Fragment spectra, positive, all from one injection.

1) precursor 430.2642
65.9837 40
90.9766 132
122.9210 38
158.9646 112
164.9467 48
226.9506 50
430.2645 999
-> Tentative composition C24H38NaO5+. The selected precursor is its M+1 isotope peak. RT 479 s.

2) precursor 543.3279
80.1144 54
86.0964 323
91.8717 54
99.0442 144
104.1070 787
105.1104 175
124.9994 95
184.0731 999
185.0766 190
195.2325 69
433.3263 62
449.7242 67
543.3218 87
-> Likely the lipid LPC 20:5 (C28H48NO7P, [M+H]+). The selected precursor is its M+1 isotope peak. (p = 0.77). RT 348 s.

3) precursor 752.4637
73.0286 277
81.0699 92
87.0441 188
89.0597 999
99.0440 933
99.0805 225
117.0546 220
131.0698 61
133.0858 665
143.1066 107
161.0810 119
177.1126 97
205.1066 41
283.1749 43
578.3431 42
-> Likely formula C33H66O17 ([M+NH4]+, ion C33H70NO17+). (p = 0.86). RT 226 s.
Annotated peaks: m/z 283.1749 C12H27O7+; m/z 205.1066 C9H17O5+; m/z 177.1126 C8H17O4+; m/z 161.0810 C7H13O4+; m/z 143.1066 C8H15O2+; m/z 133.0858 C6H13O3+; m/z 131.0698 C6H11O3+; m/z 117.0546 C5H9O3+; m/z 99.0805 C6H11O+; m/z 99.0440 C5H7O2+; m/z 89.0597 C4H9O2+; m/z 87.0441 C4H7O2+; m/z 81.0699 C6H9+; m/z 73.0286 C3H5O2+

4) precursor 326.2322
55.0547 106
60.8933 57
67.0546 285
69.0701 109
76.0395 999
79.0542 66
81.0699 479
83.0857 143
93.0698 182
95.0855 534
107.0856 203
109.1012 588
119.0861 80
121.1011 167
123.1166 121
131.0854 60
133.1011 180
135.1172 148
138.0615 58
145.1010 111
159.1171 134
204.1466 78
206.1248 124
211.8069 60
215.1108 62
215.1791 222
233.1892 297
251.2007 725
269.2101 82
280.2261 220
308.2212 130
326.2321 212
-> A weak lead: FA 16:2;O amide of glycine, C18H31NO4, [M+H]+. (p = 0.68). RT 207 s.
Annotated peaks: m/z 326.2321 precursor; m/z 308.2212 C18H30NO3+ (H2O lost); m/z 280.2261 C17H30NO2+ (CH2O2 lost); m/z 269.2101 C16H29O3+ (C2H3NO lost); m/z 251.2007 C16H27O2+ (C2H5NO2 lost); m/z 233.1892 C16H25O+ (C2H7NO3 lost); m/z 215.1791 C16H23+; m/z 159.1171 C12H15+; m/z 145.1010 C11H13+; m/z 135.1172 C10H15+; m/z 133.1011 C10H13+; m/z 131.0854 C10H11+; m/z 123.1166 C9H15+; m/z 121.1011 C9H13+; m/z 119.0861 C9H11+; m/z 109.1012 C8H13+; m/z 107.0856 C8H11+; m/z 95.0855 C7H11+; m/z 93.0698 C7H9+; m/z 83.0857 C6H11+; m/z 81.0699 C6H9+; m/z 79.0542 C6H7+; m/z 76.0395 C2H6NO2+; m/z 69.0701 C5H9+; m/z 67.0546 C5H7+; m/z 55.0547 C4H7+

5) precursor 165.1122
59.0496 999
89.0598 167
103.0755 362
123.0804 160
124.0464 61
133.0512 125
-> [M+H]+ of C7H16O4, probably Triethylene glycol monomethyl ether, COCCOCCOCCO. Likely class: Organooxygen compounds. (p = 0.73). RT 70 s.
Annotated peaks: m/z 103.0755 C5H11O2+ (C2H6O2 lost); m/z 89.0598 C4H9O2+ (C3H8O2 lost); m/z 59.0496 C3H7O+
Chance of each structure for C7H16O4 [M+H]+: Triethylene glycol monomethyl ether, COCCOCCOCCO (0.73); something else (0.27)

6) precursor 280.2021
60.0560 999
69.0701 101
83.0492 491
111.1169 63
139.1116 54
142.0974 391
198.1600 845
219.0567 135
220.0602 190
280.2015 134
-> Candidate ion formulas, none certain: C15H26N3O2+ (score 0.79, explains 73%). The first would be C15H25N3O2 as [M+H]+. Under C15H26N3O2+: fragments: 198.1600 C10H20N3O+, 142.0974 C6H12N3O+, 139.1116 C9H15O+, 111.1169 C8H15+, 83.0492 C5H7O+, 69.0701 C5H9+. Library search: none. RT 287 s.

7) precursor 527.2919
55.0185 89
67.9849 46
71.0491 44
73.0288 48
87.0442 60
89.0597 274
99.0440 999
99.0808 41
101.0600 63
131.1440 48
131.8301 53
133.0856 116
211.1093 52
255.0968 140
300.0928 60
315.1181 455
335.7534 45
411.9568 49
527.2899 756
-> Fragments with one fitting formula: 133.0856 C6H13O3+, 101.0600 C5H9O2+, 99.0440 C5H7O2+, 89.0597 C4H9O2+, 87.0442 C4H7O2+. Possible markers: 89.0597 (polyethylene glycol unit). No formula scored well. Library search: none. RT 304 s.

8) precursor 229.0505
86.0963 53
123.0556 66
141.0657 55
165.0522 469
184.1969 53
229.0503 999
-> Fragments with one fitting formula: 123.0556 C6H7N2O+. No formula scored well. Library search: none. RT 27 s.

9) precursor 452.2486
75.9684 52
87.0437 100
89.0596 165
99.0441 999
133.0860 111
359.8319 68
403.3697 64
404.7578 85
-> Candidate ion formulas, none certain: C20H38NO10+ (score 0.74, explains 67%). The first would be C20H34O10 as [M+NH4]+. Under C20H38NO10+: main product ions: 133.0860 C6H13O3+, 99.0441 C5H7O2+, 89.0596 C4H9O2+, 87.0437 C4H7O2+. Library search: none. RT 248 s.

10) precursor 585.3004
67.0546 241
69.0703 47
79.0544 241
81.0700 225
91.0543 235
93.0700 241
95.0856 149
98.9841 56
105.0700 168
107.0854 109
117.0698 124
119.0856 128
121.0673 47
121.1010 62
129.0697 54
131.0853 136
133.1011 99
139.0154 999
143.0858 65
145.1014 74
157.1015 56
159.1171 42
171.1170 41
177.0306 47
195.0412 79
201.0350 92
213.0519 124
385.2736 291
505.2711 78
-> Fragments with one fitting formula: 157.1015 C12H13+, 145.1014 C11H13+, 143.0858 C11H11+, 133.1011 C10H13+, 131.0853 C10H11+, 129.0697 C10H9+, 121.1010 C9H13+, 119.0856 C9H11+, 117.0698 C9H9+, 107.0854 C8H11+, 105.0700 C8H9+, 95.0856 C7H11+, 93.0700 C7H9+, 91.0543 C7H7+, 81.0700 C6H9+, 79.0544 C6H7+, 67.0546 C5H7+. Possible markers: 91.0543 (benzyl or tropylium). No formula scored well. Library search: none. RT 364 s.

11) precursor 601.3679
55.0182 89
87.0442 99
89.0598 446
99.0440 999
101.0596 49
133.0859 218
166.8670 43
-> Fragments with one fitting formula: 133.0859 C6H13O3+, 99.0440 C5H7O2+, 89.0598 C4H9O2+, 87.0442 C4H7O2+, 55.0182 C3H3O+. Possible markers: 133.0859 (polyethylene glycol unit), 89.0598 (polyethylene glycol unit). No formula scored well. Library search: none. RT 303 s.

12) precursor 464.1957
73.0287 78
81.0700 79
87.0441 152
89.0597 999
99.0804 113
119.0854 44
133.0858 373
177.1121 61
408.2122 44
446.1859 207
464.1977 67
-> Mass differences fit H2O to 446.1859. Candidate ion formulas, none certain: C16H34NO14+ (score 0.61, explains 90%). Under C16H34NO14+: peaks explained: 446.1859 C16H32NO13+, 177.1121 C8H17O4+, 133.0858 C6H13O3+, 119.0854 C9H11+, 99.0804 C6H11O+, 89.0597 C4H9O2+, 87.0441 C4H7O2+, 81.0700 C6H9+, 73.0287 C3H5O2+. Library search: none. RT 230 s.

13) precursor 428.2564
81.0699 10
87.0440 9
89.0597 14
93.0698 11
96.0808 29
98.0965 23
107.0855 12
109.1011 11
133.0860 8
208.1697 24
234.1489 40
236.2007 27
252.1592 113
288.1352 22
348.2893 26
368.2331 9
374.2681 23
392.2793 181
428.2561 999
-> Mass differences fit HCl to 392.2793, HPO3 to 348.2893. Fragments with one fitting formula: 109.1011 C8H13+, 107.0855 C8H11+, 98.0965 C6H12N+, 96.0808 C6H10N+, 93.0698 C7H9+, 89.0597 C4H9O2+, 87.0440 C4H7O2+, 81.0699 C6H9+. No formula scored well. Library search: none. RT 248 s.

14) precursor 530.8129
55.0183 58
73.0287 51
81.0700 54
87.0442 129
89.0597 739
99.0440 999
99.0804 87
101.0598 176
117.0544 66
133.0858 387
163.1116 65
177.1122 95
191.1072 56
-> Fragments with one fitting formula: 163.1116 C11H15O+, 133.0858 C6H13O3+, 117.0544 C5H9O3+, 101.0598 C5H9O2+, 99.0804 C6H11O+, 99.0440 C5H7O2+, 89.0597 C4H9O2+, 87.0442 C4H7O2+, 81.0700 C6H9+, 73.0287 C3H5O2+, 55.0183 C3H3O+. Possible markers: 133.0858 (polyethylene glycol unit), 89.0597 (polyethylene glycol unit). No formula scored well. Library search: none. RT 268 s.

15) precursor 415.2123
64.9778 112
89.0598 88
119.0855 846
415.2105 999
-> Tentative composition C25H27N4O2+. (p = 0.51). RT 458 s.
Annotated peaks: m/z 415.2105 precursor; m/z 119.0855 C9H11+

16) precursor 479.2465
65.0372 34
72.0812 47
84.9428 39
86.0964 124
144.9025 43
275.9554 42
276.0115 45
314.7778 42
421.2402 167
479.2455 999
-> Fragments with one fitting formula: 86.0964 C5H12N+, 72.0812 C4H10N+. Possible markers: 86.0964 (leucine or isoleucine immonium). No formula scored well. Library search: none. RT 194 s.

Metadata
Source given for the study: environmental samples
Mass spectrometer: Q Exactive
Preparation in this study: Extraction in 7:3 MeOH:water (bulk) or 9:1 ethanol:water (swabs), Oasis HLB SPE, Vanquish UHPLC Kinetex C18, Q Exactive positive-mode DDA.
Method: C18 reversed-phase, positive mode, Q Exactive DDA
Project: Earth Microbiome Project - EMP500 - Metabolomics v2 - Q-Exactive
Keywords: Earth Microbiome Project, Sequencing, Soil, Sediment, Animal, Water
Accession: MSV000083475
